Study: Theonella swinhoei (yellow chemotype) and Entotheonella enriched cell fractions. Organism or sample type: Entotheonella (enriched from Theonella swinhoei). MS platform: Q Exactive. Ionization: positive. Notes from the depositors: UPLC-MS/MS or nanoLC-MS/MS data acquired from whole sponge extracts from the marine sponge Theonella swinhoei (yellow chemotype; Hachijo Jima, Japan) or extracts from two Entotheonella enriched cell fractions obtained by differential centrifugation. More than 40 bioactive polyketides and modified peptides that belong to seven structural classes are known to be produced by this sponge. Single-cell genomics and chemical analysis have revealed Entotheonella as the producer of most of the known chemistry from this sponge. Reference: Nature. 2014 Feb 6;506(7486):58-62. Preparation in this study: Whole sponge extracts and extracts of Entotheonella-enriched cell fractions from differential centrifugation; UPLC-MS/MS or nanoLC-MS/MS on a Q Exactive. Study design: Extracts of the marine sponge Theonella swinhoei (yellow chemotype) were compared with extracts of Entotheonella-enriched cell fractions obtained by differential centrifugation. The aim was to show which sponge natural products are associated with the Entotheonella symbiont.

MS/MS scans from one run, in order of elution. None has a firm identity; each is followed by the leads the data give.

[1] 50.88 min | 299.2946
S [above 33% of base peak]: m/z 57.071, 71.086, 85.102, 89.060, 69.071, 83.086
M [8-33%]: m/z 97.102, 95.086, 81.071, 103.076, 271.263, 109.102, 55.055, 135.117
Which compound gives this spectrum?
Small ions: 103.076 C5H11O2+, 97.102 C7H13+, 95.086 C7H11+, 89.060 C4H9O2+, 85.102 C6H13+, 83.086 C6H11+, 81.071 C6H9+, 71.086 C5H11+, 69.071 C5H9+. Often a marker: 89.060 (polyethylene glycol unit); isomers are possible.

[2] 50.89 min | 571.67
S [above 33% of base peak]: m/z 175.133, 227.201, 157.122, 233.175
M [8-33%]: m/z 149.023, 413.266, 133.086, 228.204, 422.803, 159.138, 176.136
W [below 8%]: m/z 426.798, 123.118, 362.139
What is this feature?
Small ions: 123.118 C9H15+.

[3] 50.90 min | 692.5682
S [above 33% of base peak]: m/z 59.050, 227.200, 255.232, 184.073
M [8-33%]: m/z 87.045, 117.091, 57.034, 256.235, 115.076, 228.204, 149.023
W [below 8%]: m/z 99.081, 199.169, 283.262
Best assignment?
Small ions: 117.091 C6H13O2+, 115.076 C6H11O2+, 99.081 C6H11O+, 87.045 C4H7O2+, 59.050 C3H7O+.

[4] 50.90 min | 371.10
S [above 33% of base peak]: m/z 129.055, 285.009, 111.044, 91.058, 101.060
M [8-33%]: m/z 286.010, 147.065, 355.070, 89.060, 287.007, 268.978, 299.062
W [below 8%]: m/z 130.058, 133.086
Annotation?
Small ions: 129.055 C6H9O3+, 111.044 C6H7O2+, 101.060 C5H9O2+, 89.060 C4H9O2+.

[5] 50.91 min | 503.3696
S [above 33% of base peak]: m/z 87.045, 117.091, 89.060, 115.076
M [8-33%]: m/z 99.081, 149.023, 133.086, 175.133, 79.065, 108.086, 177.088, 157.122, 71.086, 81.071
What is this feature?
Small ions: 117.091 C6H13O2+, 115.076 C6H11O2+, 99.081 C6H11O+, 89.060 C4H9O2+, 87.045 C4H7O2+, 81.071 C6H9+, 71.086 C5H11+. Often a marker: 89.060 (polyethylene glycol unit); isomers are possible.

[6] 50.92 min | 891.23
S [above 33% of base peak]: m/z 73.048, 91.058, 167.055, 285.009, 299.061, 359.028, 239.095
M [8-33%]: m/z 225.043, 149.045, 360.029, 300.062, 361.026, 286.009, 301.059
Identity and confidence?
Likely siloxane background ion. (p = 0.95)

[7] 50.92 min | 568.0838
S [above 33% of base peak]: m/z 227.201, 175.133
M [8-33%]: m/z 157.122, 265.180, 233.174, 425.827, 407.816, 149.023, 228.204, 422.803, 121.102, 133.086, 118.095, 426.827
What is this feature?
Small ions: 121.102 C9H13+.

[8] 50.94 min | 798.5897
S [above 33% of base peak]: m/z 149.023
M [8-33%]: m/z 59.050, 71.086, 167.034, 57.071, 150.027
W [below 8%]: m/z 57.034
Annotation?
Small ions: 71.086 C5H11+, 59.050 C3H7O+.

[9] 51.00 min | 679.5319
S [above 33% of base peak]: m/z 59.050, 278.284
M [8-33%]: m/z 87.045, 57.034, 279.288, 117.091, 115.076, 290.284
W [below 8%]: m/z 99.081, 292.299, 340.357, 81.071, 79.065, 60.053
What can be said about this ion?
Small ions: 117.091 C6H13O2+, 115.076 C6H11O2+, 99.081 C6H11O+, 87.045 C4H7O2+, 59.050 C3H7O+.

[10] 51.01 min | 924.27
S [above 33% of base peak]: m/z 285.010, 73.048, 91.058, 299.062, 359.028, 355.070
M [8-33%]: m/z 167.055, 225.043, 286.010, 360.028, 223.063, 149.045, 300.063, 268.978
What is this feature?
Likely siloxane background ion. (p = 0.95)

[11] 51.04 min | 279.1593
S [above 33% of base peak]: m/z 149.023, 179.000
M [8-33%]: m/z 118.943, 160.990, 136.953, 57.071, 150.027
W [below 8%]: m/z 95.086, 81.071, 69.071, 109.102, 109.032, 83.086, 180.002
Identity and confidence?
Small ions: 95.086 C7H11+, 81.071 C6H9+.

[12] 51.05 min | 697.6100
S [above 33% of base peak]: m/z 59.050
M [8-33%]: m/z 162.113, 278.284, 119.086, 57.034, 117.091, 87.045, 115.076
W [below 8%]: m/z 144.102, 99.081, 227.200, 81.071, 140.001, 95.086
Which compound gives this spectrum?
Small ions: 119.086 C9H11+, 117.091 C6H13O2+, 115.076 C6H11O2+, 99.081 C6H11O+, 87.045 C4H7O2+, 81.071 C6H9+, 59.050 C3H7O+.

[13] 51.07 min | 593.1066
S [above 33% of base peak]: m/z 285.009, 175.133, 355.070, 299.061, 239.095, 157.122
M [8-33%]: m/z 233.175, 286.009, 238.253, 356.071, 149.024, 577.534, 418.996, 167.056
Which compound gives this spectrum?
Likely siloxane background ion. (p = 0.95)

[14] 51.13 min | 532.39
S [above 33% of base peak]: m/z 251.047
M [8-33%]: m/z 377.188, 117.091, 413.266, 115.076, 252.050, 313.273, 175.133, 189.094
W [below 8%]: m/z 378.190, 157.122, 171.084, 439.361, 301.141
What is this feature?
Small ions: 117.091 C6H13O2+, 115.076 C6H11O2+.

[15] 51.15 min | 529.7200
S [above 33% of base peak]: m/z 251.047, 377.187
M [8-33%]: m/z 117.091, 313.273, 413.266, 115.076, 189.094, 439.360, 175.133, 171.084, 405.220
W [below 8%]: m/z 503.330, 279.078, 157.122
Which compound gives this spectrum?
Small ions: 117.091 C6H13O2+, 115.076 C6H11O2+.

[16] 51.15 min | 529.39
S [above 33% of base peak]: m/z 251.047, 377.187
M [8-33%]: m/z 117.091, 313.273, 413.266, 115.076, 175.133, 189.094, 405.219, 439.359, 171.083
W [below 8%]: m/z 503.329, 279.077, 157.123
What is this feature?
Small ions: 117.091 C6H13O2+, 115.076 C6H11O2+.

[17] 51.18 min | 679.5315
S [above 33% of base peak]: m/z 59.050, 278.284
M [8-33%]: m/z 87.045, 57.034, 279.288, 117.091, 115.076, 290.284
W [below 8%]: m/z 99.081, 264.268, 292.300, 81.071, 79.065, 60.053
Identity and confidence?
Small ions: 117.091 C6H13O2+, 115.076 C6H11O2+, 99.081 C6H11O+, 87.045 C4H7O2+, 59.050 C3H7O+.

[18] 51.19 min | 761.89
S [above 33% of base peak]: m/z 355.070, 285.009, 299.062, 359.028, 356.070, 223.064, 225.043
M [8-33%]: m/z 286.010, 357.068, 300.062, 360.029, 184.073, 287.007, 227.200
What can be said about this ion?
Likely siloxane background ion. (p = 0.95)

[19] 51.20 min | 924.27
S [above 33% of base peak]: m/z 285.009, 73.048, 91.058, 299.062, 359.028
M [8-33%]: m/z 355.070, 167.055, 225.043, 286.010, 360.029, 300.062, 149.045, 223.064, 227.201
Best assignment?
Likely siloxane background ion. (p = 0.95)

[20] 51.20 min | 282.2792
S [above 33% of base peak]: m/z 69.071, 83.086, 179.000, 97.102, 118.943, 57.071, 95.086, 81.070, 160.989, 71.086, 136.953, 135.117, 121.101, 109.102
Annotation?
Small ions: 109.102 C8H13+, 97.102 C7H13+, 95.086 C7H11+, 83.086 C6H11+, 81.070 C6H9+, 71.086 C5H11+, 69.071 C5H9+, 57.071 C4H9+.

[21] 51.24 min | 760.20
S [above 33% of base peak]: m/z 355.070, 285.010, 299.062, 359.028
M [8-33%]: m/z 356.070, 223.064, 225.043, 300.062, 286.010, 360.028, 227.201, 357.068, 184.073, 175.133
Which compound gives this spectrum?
Likely siloxane background ion. (p = 0.95)

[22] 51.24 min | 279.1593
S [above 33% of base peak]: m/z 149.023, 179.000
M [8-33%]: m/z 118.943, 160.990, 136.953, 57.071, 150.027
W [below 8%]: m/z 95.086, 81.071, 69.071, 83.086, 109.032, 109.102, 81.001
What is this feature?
Small ions: 95.086 C7H11+, 81.071 C6H9+.

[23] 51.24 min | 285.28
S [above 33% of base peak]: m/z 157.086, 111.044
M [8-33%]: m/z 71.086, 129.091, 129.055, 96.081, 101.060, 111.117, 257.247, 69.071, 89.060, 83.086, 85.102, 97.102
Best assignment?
Small ions: 129.091 C7H13O2+, 111.117 C8H15+, 101.060 C5H9O2+, 97.102 C7H13+, 89.060 C4H9O2+, 85.102 C6H13+, 83.086 C6H11+, 71.086 C5H11+, 69.071 C5H9+.

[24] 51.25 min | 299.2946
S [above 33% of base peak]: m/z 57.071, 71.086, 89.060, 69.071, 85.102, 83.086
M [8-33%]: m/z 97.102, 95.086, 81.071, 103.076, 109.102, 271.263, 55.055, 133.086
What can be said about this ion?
Small ions: 103.076 C5H11O2+, 97.102 C7H13+, 95.086 C7H11+, 89.060 C4H9O2+, 85.102 C6H13+, 83.086 C6H11+, 81.071 C6H9+, 71.086 C5H11+, 69.071 C5H9+. Often a marker: 89.060 (polyethylene glycol unit); isomers are possible.

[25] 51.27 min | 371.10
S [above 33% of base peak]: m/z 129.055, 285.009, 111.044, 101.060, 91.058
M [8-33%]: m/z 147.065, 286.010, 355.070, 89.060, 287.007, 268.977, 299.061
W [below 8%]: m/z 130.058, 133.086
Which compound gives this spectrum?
Small ions: 129.055 C6H9O3+, 111.044 C6H7O2+, 101.060 C5H9O2+, 89.060 C4H9O2+.

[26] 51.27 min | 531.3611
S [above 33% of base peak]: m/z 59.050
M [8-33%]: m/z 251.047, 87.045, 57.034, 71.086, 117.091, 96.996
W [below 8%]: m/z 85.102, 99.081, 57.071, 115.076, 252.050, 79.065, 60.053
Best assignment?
Small ions: 117.091 C6H13O2+, 115.076 C6H11O2+, 99.081 C6H11O+, 87.045 C4H7O2+, 85.102 C6H13+, 71.086 C5H11+, 59.050 C3H7O+.

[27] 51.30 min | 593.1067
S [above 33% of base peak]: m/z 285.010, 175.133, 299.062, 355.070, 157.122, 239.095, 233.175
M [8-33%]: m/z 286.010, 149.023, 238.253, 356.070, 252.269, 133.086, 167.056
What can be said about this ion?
Likely siloxane background ion. (p = 0.95)

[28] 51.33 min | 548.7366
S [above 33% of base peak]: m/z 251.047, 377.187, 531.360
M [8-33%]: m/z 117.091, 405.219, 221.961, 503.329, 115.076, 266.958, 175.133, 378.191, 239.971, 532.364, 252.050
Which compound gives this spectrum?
Small ions: 117.091 C6H13O2+, 115.076 C6H11O2+.

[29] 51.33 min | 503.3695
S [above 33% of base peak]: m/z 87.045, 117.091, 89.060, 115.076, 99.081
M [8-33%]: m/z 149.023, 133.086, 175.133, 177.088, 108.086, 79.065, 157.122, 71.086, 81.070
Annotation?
Small ions: 117.091 C6H13O2+, 115.076 C6H11O2+, 99.081 C6H11O+, 89.060 C4H9O2+, 87.045 C4H7O2+, 81.070 C6H9+, 71.086 C5H11+. Often a marker: 89.060 (polyethylene glycol unit); isomers are possible.
